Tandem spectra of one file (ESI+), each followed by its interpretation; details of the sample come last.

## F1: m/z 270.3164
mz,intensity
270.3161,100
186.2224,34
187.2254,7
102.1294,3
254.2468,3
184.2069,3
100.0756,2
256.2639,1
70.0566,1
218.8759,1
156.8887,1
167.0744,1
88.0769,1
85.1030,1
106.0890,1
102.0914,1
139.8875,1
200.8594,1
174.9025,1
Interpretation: Composition C18H40N+; not identified further. This scan alone may not settle the call. Retention 12.2 min.
Fragment ions: 102.1294: C6H16N+; 184.2069: C12H26N+; 186.2224: C12H28N+; 270.3161: precursor

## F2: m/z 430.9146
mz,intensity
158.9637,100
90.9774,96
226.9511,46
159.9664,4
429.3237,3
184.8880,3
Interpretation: Reads as inorganic or metal-containing ion. Retention 12.2 min.

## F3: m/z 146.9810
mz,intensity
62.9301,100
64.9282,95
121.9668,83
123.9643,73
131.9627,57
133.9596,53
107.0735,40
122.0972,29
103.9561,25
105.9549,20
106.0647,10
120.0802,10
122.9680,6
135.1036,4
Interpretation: Reads as inorganic or metal-containing ion. Retention 12.1 min.

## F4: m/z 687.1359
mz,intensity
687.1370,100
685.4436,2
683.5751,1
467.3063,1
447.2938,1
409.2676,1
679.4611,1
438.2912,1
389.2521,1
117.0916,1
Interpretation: Reads as inorganic or metal-containing ion. This scan alone may not settle the call. Retention 11.8 min.

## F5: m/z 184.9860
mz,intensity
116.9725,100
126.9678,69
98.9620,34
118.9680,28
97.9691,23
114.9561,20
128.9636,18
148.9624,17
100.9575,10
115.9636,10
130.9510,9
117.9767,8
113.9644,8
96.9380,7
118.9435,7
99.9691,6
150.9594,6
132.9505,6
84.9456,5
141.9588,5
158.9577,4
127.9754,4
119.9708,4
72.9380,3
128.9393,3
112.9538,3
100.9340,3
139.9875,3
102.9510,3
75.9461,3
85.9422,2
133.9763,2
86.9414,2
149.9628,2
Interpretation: Reads as inorganic or metal-containing ion. Retention 12.2 min.

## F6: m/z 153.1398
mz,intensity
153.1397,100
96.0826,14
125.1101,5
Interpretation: Composition C9H17N2+; not identified further. This scan alone may not settle the call. Retention 11.7 min.

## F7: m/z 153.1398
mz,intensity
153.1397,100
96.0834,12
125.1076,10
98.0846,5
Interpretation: Composition C9H17N2+; not identified further. Retention 11.7 min.
Fragment ions: 125.1076: C7H13N2+; 153.1397: precursor

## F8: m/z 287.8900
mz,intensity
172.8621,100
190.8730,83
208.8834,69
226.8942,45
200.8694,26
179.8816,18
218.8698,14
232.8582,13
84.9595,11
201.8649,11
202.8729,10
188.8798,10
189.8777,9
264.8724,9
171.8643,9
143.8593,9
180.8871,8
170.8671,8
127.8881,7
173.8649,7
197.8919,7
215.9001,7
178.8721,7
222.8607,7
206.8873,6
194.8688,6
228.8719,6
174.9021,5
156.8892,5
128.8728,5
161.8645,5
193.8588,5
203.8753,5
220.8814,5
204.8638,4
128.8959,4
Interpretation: Reads as inorganic or metal-containing ion. Retention 12.3 min.

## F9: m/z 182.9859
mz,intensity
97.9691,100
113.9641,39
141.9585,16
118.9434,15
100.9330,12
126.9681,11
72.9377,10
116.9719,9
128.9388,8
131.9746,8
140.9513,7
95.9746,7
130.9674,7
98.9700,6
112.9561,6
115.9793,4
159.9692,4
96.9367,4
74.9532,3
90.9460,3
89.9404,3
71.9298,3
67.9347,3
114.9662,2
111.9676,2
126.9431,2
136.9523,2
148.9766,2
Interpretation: Reads as inorganic or metal-containing ion. Retention 12.4 min.

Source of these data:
Sample origin: Homo sapiens
Mass spectrometer: maXis
Treatment: before probiotic supplement
Method: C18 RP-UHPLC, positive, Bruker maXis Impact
Clinical group: pregnant
Material: rectal swab
Title: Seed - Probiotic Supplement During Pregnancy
